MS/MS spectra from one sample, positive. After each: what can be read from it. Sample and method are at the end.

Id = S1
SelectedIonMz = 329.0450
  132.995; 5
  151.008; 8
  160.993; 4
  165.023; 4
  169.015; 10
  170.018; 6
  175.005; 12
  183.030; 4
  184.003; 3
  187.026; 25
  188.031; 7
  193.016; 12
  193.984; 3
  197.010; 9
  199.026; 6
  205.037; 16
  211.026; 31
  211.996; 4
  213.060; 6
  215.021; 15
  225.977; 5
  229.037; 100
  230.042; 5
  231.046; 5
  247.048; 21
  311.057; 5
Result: Tentative formulas, best first: C12H13N2O7S+ (94% of fragment height). It comes off at 564 s.

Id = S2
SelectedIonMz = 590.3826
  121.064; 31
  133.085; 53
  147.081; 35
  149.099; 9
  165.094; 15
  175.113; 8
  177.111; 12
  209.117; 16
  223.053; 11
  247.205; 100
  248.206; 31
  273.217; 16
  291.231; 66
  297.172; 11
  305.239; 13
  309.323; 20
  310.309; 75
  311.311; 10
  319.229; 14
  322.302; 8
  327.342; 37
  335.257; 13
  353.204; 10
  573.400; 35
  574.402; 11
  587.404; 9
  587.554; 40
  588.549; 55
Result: Unknown. It comes off at 692 s.

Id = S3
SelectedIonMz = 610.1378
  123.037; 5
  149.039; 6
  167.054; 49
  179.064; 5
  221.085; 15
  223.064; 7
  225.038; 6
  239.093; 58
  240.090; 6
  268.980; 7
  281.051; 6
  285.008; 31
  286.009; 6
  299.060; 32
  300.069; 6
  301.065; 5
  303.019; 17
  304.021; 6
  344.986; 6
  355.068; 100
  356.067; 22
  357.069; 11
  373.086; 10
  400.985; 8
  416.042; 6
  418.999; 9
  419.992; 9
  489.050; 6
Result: Reads as siloxane background ion. Confidence 0.95. It comes off at 731 s.

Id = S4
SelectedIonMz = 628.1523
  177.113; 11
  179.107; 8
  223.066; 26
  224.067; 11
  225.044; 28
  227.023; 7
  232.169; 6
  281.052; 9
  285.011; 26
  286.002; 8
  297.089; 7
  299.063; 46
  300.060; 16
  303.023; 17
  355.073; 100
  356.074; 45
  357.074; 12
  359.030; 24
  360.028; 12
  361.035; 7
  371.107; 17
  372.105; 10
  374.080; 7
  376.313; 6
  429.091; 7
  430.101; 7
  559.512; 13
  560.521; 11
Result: Reads as siloxane background ion. Confidence 0.95. It comes off at 743 s.

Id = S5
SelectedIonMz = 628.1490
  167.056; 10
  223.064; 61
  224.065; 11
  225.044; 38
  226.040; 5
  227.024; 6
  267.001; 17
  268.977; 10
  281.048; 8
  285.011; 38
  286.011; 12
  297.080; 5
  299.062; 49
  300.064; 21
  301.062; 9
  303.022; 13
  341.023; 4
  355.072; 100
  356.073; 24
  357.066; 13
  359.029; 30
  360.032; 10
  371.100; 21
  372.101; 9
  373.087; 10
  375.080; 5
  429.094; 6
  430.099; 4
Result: Reads as siloxane background ion. Confidence 0.95. It comes off at 746 s.

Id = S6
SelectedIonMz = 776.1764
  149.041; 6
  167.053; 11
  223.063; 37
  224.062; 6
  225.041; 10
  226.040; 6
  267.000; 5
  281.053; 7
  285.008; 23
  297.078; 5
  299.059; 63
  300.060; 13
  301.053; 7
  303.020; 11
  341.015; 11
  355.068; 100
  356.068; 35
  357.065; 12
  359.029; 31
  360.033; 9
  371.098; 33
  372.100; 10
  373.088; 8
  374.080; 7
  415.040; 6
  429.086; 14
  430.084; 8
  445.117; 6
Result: Reads as siloxane background ion. Confidence 0.95. It comes off at 758 s.

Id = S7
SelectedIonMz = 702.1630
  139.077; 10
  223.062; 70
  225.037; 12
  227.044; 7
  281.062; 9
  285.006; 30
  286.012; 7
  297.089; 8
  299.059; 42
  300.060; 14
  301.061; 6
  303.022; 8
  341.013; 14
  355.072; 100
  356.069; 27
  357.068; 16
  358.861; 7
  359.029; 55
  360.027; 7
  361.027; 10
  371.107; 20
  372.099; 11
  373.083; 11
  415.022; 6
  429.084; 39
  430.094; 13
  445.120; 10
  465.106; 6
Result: Reads as siloxane background ion. Confidence 0.95. It comes off at 771 s.

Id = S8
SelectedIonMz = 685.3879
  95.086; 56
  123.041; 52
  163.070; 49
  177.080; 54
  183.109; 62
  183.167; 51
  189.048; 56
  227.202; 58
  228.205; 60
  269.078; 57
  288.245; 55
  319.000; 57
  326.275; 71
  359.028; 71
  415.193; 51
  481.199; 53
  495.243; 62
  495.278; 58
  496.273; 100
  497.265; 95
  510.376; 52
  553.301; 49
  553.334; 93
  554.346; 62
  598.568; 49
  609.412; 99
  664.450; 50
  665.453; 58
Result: Reads as siloxane background ion. A better scan would help confirm this. Confidence 0.79. It comes off at 797 s.

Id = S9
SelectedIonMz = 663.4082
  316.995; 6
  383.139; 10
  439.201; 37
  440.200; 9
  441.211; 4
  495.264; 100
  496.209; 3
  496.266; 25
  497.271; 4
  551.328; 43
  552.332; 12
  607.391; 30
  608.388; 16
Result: Tentative formulas, best first: C37H59O10+ (83% of fragment height). It comes off at 801 s.

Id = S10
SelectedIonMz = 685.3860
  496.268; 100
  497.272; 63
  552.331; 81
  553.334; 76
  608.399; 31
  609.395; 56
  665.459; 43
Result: Reads as siloxane background ion. A better scan would help confirm this. Confidence 0.76. It comes off at 801 s.

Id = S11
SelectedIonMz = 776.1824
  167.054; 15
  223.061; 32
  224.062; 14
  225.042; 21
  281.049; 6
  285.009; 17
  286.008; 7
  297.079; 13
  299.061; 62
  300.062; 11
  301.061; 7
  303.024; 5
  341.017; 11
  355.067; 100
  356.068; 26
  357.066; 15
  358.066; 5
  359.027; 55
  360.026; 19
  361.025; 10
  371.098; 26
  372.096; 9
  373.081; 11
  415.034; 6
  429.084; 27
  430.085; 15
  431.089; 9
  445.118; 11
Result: Reads as siloxane background ion. Confidence 0.95. It comes off at 805 s.

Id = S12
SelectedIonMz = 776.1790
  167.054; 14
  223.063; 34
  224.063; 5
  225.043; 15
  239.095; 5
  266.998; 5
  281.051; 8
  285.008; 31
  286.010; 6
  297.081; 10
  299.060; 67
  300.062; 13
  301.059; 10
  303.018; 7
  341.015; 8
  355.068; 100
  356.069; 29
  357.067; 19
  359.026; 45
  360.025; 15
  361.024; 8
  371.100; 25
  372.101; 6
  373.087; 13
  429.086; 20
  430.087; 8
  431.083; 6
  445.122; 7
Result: Reads as siloxane background ion. Confidence 0.95. It comes off at 806 s.

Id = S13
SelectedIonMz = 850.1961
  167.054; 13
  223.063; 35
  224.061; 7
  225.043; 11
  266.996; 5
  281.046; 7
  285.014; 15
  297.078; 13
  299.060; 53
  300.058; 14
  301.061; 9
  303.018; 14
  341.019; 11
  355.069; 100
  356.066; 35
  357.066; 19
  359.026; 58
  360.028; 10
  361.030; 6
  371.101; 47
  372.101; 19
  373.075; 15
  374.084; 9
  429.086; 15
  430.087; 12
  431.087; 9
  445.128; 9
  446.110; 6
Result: Reads as siloxane background ion. Confidence 0.95. It comes off at 807 s.

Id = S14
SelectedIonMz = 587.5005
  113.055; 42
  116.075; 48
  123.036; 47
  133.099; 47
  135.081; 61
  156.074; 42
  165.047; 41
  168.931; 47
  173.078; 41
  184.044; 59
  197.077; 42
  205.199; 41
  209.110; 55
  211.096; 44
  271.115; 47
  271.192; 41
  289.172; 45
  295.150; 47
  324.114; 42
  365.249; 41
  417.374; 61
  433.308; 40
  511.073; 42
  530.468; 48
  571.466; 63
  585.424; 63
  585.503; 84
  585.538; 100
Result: Tentative composition C38H67O4+. A better scan would help confirm this. It comes off at 810 s.

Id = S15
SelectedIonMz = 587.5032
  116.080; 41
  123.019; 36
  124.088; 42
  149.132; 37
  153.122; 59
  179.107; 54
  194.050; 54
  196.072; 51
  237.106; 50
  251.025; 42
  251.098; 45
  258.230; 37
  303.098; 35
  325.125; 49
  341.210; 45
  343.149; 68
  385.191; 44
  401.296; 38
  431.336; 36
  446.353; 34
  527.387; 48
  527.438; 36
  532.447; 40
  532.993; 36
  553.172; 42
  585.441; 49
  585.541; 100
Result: Tentative composition C38H67O4+. A better scan would help confirm this. It comes off at 816 s.

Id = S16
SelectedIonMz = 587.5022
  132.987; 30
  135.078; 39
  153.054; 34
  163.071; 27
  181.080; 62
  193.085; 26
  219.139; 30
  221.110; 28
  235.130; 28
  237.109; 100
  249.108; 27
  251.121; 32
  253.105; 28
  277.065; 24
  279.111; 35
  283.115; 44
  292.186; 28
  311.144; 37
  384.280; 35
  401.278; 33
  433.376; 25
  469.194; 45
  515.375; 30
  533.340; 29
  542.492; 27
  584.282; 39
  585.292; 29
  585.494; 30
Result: Tentative composition C38H67O4+. A better scan would help confirm this. It comes off at 832 s.

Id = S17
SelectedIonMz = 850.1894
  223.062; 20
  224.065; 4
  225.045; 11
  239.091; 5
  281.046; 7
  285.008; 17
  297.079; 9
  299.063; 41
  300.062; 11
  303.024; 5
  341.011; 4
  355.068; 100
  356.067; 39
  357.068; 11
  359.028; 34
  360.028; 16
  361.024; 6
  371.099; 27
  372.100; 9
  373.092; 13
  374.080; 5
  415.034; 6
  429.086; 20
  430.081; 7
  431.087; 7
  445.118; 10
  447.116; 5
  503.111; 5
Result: Reads as siloxane background ion. Confidence 0.95. It comes off at 843 s.

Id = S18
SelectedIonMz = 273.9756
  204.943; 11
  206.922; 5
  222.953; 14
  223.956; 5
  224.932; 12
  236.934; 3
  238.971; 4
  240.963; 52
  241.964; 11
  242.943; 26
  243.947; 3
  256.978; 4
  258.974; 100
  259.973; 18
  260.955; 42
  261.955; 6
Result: Reads as inorganic or metal-containing ion. Confidence 0.80. It comes off at 1079 s.

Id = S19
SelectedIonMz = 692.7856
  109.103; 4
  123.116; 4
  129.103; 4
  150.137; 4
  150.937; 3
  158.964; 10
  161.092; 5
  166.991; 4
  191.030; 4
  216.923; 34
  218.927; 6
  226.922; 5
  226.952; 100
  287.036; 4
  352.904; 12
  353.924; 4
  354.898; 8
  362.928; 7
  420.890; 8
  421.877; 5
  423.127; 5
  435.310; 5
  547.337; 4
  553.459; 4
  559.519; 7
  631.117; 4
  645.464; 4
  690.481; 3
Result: Reads as inorganic or metal-containing ion. A better scan would help confirm this. Confidence 0.63. It comes off at 1220 s.

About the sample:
Organism listed for the study: Colostethus panamansis
Acquired on: maXis
Sample metadata: extract: ethyl acetate; medium: R2A broth; setting: dorsal skin
Title: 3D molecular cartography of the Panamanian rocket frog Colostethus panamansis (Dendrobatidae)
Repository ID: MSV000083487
